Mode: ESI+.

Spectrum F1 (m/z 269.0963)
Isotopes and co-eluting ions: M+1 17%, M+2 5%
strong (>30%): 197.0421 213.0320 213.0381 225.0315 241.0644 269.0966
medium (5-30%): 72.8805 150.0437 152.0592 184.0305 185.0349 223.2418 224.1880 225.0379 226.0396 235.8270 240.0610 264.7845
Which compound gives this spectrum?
Likely 2,4-Diethyl-thioxanthen-9-one, CCc1cc(CC)c2sc3ccccc3c(=O)c2c1 (C17H16OS, [M+H]+). It comes off at 1313 s. CE 15.
Peaks:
  197.0421 C13H9S+ (C4H8O lost)
  213.0381 C13H9OS+ (C4H8 lost)
  225.0379 C14H9OS+ (C3H8 lost)
  241.0644 C15H13OS+ (C2H4 lost)
  269.0966 C17H17OS+ (precursor)
Structure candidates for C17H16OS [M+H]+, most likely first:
  2,4-Diethyl-thioxanthen-9-one, CCc1cc(CC)c2sc3ccccc3c(=O)c2c1 (0.78)
  something else (0.22)

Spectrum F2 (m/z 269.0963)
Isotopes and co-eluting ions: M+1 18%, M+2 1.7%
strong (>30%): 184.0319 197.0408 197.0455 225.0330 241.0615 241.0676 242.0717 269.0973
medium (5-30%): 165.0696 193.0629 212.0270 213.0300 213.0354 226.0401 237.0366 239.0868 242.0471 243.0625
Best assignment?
Ion formula probably C17H17OS+. It comes off at 1324 s. CE 15.

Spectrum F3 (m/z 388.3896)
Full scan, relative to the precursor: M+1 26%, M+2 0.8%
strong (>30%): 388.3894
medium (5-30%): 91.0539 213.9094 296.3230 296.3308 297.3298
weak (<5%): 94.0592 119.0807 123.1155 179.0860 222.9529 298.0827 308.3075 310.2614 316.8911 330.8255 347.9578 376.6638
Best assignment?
Ion formula probably C27H50N+. The call may need more than this one scan. It comes off at 1257 s. CE 15.

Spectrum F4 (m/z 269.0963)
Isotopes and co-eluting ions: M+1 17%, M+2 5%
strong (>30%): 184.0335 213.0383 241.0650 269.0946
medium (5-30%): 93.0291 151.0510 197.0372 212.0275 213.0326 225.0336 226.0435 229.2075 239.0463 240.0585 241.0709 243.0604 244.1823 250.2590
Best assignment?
[M+H]+ of C17H16OS; best candidate, uncertain: 2,4-Diethyl-thioxanthen-9-one, CCc1cc(CC)c2sc3ccccc3c(=O)c2c1. It comes off at 1313 s. CE 15.
Peaks:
  213.0383 C13H9OS+ (C4H8 lost)
  225.0336 C14H9OS+ (C3H8 lost)
  241.0650 C15H13OS+ (C2H4 lost)
Structure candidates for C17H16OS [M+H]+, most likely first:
  2,4-Diethyl-thioxanthen-9-one, CCc1cc(CC)c2sc3ccccc3c(=O)c2c1 (0.53)
  something else (0.47)

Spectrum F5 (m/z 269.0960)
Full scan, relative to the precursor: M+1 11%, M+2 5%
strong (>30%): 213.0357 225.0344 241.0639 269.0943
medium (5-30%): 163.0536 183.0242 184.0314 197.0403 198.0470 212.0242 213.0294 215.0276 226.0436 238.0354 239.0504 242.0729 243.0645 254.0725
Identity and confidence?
Losses from the precursor: C2H4 to 241.0639. Candidate ion formulas, none certain: C10H22O4PS+ 0.09. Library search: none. It comes off at 1291 s. CE 15.

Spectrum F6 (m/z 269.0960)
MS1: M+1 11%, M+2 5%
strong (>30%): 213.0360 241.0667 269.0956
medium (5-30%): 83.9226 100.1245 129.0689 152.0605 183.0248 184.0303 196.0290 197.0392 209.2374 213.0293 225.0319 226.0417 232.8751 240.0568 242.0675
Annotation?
Candidate ion formulas, none certain: C10H22O4PS+ 0.10. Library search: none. It comes off at 1291 s. CE 15.

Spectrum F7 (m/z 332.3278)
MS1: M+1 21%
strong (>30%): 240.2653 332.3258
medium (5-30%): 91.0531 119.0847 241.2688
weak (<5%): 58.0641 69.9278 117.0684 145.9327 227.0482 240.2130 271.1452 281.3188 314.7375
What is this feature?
[M]+ of C23H42N: Benzyl-dimethyl-tetradecylammonium, CCCCCCCCCCCCCC[N+](C)(C)Cc1ccccc1, or an isomer much like it. Class: Benzene and substituted derivatives. This scan alone may not settle the call. It comes off at 1111 s. CE 15.
Peaks:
  58.0641 C3H8N+
  91.0531 C7H7+
  117.0684 C9H9+
  119.0847 C9H11+
  240.2653 C16H34N+ (C7H8 lost)
  332.3258 C23H42N+ (precursor)
Structure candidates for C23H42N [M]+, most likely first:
  Benzyl-dimethyl-tetradecylammonium, CCCCCCCCCCCCCC[N+](C)(C)Cc1ccccc1 (0.90)
  something else (0.10)

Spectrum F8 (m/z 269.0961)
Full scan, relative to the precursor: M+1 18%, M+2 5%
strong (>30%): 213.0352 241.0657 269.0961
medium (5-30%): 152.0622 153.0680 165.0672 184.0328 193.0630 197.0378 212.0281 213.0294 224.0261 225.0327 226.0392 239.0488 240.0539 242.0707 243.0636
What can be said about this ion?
Likely metal adduct ion. It comes off at 1301 s. CE 15.

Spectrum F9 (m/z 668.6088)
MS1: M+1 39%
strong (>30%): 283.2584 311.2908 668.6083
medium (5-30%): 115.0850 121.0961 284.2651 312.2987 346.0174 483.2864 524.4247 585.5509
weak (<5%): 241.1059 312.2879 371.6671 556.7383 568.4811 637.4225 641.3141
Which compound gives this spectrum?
Fragments with one fitting formula: 115.0850 C5H11N2O+. Candidate ion formulas, none certain: C43H78N3O2+ 0.39. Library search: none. It comes off at 1331 s. CE 15.

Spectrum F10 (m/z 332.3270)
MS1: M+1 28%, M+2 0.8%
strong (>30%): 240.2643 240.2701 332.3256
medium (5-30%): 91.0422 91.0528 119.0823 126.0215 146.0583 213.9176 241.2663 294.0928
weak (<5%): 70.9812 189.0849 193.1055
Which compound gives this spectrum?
The ion is C23H42N+. This scan alone may not settle the call. It comes off at 1101 s. CE 15.

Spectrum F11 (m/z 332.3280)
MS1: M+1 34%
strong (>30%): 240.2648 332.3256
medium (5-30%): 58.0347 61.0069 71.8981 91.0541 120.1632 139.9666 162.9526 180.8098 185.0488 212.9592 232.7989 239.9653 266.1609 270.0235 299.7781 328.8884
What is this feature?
Ion formula probably C23H42N+. This scan alone may not settle the call. It comes off at 1121 s. CE 15.

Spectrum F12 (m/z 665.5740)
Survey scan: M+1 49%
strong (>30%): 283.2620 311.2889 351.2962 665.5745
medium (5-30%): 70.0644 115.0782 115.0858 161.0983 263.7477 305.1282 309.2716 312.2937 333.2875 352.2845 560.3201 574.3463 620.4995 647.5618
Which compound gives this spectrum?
Fragments with one fitting formula: 115.0858 C5H11N2O+, 70.0644 C4H8N+. Formula: undetermined. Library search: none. It comes off at 1324 s. CE 15.

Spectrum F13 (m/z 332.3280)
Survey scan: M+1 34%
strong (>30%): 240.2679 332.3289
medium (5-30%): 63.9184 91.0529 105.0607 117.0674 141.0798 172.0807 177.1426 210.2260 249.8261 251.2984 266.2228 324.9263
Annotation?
Likely Benzyl-dimethyl-tetradecylammonium, CCCCCCCCCCCCCC[N+](C)(C)Cc1ccccc1 or a close isomer (C23H42N, [M]+). It comes off at 1121 s. CE 15.
Peaks:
  91.0529 C7H7+
  240.2679 C16H34N+ (C7H8 lost)
  332.3289 C23H42N+ (precursor)
Structure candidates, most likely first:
  Benzyl-dimethyl-tetradecylammonium, CCCCCCCCCCCCCC[N+](C)(C)Cc1ccccc1 as [M]+ (0.34)
  N-benzylhexadecan-1-amine, CCCCCCCCCCCCCCCCNCc1ccccc1 as [M+H]+ (0.05)
  something else (0.61)

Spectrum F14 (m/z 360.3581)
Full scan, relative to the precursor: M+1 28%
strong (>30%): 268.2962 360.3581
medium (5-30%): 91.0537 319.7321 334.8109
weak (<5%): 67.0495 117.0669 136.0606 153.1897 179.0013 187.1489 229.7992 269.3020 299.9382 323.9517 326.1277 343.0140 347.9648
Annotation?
Likely Cetalkonium, CCCCCCCCCCCCCCCC[N+](C)(C)Cc1ccccc1 or a close isomer (C25H46N, [M]+). Class: Benzene and substituted derivatives. This scan alone may not settle the call. It comes off at 1201 s. CE 15.
Peaks:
  91.0537 C7H7+
  187.1489 C14H19+ (C11H27N lost)
  268.2962 C18H38N+ (C7H8 lost)
  360.3581 C25H46N+ (precursor)
Structure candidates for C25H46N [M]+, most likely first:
  Cetalkonium, CCCCCCCCCCCCCCCC[N+](C)(C)Cc1ccccc1 (0.89)
  something else (0.11)

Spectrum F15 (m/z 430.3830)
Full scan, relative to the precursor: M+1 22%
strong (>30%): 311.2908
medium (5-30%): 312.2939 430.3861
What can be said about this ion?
Tentatively bis(2-hydroxyethyl)-methyl-(2-octadecanoyloxyethyl)azanium, CCCCCCCCCCCCCCCCCC(=O)OCC[N+](C)(CCO)CCO or a related isomer (C25H52NO4, [M]+). It comes off at 1199 s. CE 15.
Peaks:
  311.2908 C20H39O2+ (C5H13NO2 lost)
  430.3861 C25H52NO4+ (precursor)
Structure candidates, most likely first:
  bis(2-hydroxyethyl)-methyl-(2-octadecanoyloxyethyl)azanium, CCCCCCCCCCCCCCCCCC(=O)OCC[N+](C)(CCO)CCO as [M]+ (0.61)
  2-(2-prop-2-enoxyethoxy)ethyl octadecanoate, C=CCOCCOCCOC(=O)CCCCCCCCCCCCCCCCC as [M+NH4]+ (0.04)
  2-[2-[2-(methylamino)ethoxy]ethoxy]ethyl octadecanoate, CCCCCCCCCCCCCCCCCC(=O)OCCOCCOCCNC as [M+H]+ (0.03)
  something else (0.32)

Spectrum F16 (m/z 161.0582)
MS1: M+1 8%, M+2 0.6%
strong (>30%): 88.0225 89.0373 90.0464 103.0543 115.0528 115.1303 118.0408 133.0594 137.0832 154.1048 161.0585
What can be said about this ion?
Ion formula probably C10H9O2+. It comes off at 1327 s. CE 15.
Peaks:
  89.0373 C7H5+ (C3H4O2 lost)
  103.0543 C8H7+ (C2H2O2 lost)
  115.0528 C9H7+ (CH2O2 lost)
  161.0585 C10H9O2+ (precursor)

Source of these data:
Acquired on: Waters SYNAPT G2-S
